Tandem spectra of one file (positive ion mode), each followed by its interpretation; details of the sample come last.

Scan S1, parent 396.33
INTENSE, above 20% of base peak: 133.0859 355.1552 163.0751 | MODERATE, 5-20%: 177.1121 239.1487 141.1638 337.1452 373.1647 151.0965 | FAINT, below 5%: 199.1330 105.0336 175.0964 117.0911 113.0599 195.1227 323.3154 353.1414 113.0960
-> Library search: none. No formula scored well. Small ions: 151.0965 C6H15O4+, 141.1638 C10H21+, 133.0859 C6H13O3+. Often a marker: 133.0859 (polyethylene glycol unit); isomers are possible. Elutes at 5.3 min.

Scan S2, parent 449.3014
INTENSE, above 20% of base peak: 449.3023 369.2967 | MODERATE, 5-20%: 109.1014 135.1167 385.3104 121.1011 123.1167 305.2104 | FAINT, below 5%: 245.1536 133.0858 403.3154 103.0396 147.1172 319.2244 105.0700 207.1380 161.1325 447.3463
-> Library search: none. No formula scored well. Small ions: 161.1325 C12H17+, 147.1172 C11H15+, 135.1167 C10H15+, 133.0858 C6H13O3+, 123.1167 C9H15+, 109.1014 C8H13+, 105.0700 C8H9+, 103.0396 C4H7O3+. Often a marker: 133.0858 (polyethylene glycol unit); isomers are possible. Elutes at 6.6 min.

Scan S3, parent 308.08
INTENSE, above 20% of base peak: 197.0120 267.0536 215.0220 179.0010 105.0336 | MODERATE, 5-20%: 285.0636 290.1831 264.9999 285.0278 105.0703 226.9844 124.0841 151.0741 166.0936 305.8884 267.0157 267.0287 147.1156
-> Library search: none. No formula scored well. Small ions: 105.0703 C8H9+. Elutes at 4.9 min.

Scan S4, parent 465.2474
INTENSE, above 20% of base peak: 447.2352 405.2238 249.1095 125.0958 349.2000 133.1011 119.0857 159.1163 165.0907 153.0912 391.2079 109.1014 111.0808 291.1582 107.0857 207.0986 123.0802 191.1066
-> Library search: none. No formula scored well. Small ions: 159.1163 C12H15+, 153.0912 C9H13O2+, 133.1011 C10H13+, 125.0958 C8H13O+, 123.0802 C8H11O+, 119.0857 C9H11+, 111.0808 C7H11O+, 109.1014 C8H13+, 107.0857 C8H11+. Elutes at 3.7 min.

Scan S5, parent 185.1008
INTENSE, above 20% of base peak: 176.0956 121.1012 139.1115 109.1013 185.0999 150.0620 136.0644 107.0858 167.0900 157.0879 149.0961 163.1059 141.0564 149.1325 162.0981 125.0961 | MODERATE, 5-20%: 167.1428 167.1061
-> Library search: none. No formula scored well. Small ions: 139.1115 C9H15O+, 125.0961 C8H13O+, 109.1013 C8H13+, 107.0858 C8H11+. Elutes at 3.7 min.

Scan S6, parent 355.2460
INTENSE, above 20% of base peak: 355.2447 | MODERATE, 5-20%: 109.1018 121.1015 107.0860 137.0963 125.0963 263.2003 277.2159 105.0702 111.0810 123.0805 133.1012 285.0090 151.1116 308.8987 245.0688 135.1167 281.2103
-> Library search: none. No formula scored well. Small ions: 151.1116 C10H15O+, 137.0963 C9H13O+, 135.1167 C10H15+, 133.1012 C10H13+, 125.0963 C8H13O+, 123.0805 C8H11O+, 111.0810 C7H11O+, 109.1018 C8H13+, 107.0860 C8H11+, 105.0702 C8H9+. Elutes at 4.5 min.

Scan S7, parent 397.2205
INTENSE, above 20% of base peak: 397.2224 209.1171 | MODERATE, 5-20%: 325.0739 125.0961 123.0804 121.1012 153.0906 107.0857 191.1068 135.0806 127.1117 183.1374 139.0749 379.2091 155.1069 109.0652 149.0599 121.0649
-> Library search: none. No formula scored well. Small ions: 155.1069 C9H15O2+, 135.0806 C9H11O+, 127.1117 C8H15O+, 125.0961 C8H13O+, 123.0804 C8H11O+, 121.0649 C8H9O+, 109.0652 C7H9O+, 107.0857 C8H11+. Elutes at 3.2 min.

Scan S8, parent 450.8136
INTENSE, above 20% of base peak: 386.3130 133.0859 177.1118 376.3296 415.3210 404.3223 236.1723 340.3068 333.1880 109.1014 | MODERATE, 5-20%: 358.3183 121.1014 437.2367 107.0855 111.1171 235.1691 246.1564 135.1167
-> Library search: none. No formula scored well. Small ions: 135.1167 C10H15+, 133.0859 C6H13O3+, 111.1171 C8H15+, 109.1014 C8H13+, 107.0855 C8H11+. Often a marker: 133.0859 (polyethylene glycol unit); isomers are possible. Elutes at 6.0 min.

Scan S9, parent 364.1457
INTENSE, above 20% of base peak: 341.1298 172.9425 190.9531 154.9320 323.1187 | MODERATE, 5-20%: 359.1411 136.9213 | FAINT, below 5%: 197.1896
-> Reads as metal adduct ion. Elutes at 5.0 min.

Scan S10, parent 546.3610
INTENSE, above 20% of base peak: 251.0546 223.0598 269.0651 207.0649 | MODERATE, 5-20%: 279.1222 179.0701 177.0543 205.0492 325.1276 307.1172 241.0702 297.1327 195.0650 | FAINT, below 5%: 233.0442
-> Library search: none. No formula scored well. Elutes at 6.9 min.

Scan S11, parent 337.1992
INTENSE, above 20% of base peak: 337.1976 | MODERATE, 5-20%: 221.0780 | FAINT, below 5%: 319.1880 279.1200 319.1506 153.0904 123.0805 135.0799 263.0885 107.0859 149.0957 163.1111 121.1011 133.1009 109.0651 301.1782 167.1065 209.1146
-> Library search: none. No formula scored well. Small ions: 149.0957 C10H13O+, 133.1009 C10H13+, 123.0805 C8H11O+, 109.0651 C7H9O+, 107.0859 C8H11+. Elutes at 3.0 min.

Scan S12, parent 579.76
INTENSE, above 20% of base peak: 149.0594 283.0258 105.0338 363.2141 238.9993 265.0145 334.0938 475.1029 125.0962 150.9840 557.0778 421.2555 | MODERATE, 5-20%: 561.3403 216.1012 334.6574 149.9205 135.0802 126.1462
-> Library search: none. No formula scored well. Small ions: 135.0802 C9H11O+, 125.0962 C8H13O+. Elutes at 4.8 min.

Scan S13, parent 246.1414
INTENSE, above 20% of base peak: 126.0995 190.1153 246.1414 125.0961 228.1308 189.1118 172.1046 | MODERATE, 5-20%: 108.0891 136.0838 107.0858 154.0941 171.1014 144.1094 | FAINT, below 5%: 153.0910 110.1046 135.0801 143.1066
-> Composition C12H21O5+; not identified further. The selected precursor is its M+1 isotope peak. Elutes at 2.7 min.

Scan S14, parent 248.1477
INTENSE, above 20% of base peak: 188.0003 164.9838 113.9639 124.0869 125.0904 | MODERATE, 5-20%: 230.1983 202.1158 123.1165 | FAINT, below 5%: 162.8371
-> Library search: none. No formula scored well. Small ions: 124.0869 C6H10N3+, 123.1165 C9H15+. Elutes at 7.1 min.

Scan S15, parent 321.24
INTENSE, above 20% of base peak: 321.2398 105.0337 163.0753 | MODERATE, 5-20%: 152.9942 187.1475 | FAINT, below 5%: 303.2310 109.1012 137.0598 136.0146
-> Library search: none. No formula scored well. Small ions: 109.1012 C8H13+. Elutes at 5.5 min.

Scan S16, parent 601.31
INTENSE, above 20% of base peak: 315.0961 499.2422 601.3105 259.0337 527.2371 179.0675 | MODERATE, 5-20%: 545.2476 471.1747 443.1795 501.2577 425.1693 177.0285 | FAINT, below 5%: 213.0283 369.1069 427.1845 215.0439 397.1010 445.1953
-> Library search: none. No formula scored well. Elutes at 6.8 min.

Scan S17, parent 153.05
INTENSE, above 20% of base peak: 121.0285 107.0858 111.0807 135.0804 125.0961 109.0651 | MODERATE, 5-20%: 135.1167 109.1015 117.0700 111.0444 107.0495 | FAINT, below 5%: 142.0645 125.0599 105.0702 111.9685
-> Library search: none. No formula scored well. Elutes at 2.5 min.

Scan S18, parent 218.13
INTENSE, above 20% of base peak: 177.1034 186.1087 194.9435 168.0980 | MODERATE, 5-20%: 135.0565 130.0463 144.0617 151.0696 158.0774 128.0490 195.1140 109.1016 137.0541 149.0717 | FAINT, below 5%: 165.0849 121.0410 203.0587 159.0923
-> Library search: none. No formula scored well. Small ions: 128.0490 C9H6N+, 109.1016 C8H13+. Elutes at 4.5 min.

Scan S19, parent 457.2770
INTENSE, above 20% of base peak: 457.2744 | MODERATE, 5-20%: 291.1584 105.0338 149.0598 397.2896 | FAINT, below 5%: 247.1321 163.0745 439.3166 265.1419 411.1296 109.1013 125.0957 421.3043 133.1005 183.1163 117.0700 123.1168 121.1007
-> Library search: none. No formula scored well. Small ions: 133.1005 C10H13+, 125.0957 C8H13O+, 123.1168 C9H15+, 117.0700 C9H9+, 109.1013 C8H13+. Elutes at 5.4 min.

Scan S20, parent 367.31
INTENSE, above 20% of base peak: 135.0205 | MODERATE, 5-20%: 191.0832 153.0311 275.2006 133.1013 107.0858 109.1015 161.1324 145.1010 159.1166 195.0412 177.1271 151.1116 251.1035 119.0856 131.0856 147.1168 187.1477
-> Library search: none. No formula scored well. Small ions: 161.1324 C12H17+, 159.1166 C12H15+, 151.1116 C10H15O+, 147.1168 C11H15+, 145.1010 C11H13+, 133.1013 C10H13+, 131.0856 C10H11+, 119.0856 C9H11+, 109.1015 C8H13+, 107.0858 C8H11+. Elutes at 4.4 min.

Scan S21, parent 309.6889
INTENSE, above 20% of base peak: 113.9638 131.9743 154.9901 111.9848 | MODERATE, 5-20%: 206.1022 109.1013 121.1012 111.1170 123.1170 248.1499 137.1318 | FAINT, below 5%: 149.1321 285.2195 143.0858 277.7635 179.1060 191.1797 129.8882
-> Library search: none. No formula scored well. Small ions: 109.1013 C8H13+. Elutes at 7.3 min.

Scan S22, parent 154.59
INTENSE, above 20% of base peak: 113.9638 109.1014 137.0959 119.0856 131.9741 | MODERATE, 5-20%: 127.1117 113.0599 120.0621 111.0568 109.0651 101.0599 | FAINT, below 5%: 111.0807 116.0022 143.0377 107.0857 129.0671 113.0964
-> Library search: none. No formula scored well. Elutes at 3.1 min.

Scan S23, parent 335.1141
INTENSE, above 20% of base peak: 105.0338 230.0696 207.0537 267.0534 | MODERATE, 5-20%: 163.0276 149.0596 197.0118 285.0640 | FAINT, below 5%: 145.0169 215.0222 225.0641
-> Reads as metal adduct ion. Elutes at 2.8 min.

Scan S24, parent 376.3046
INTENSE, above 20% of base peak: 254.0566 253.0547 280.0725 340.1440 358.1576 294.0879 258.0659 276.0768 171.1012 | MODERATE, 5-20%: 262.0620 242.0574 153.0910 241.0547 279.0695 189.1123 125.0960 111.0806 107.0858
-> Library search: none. No formula scored well. Small ions: 171.1012 C9H15O3+, 125.0960 C8H13O+, 111.0806 C7H11O+, 107.0858 C8H11+. Elutes at 3.8 min.

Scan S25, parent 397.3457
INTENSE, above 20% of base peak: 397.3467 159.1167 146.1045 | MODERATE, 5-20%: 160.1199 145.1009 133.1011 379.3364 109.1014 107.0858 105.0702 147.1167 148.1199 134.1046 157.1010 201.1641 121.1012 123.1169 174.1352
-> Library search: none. No formula scored well. Small ions: 159.1167 C12H15+, 157.1010 C12H13+, 147.1167 C11H15+, 145.1009 C11H13+, 133.1011 C10H13+, 123.1169 C9H15+, 109.1014 C8H13+, 107.0858 C8H11+, 105.0702 C8H9+. Elutes at 6.3 min.

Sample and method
Listed for the study as a whole: Homo sapiens, Felis catus
Mass spectrometer: qExactive
Method: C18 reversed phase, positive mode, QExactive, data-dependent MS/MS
Extract: 70% methanol swab extract
Project: Fermentation Festival Samples GNPS
Repository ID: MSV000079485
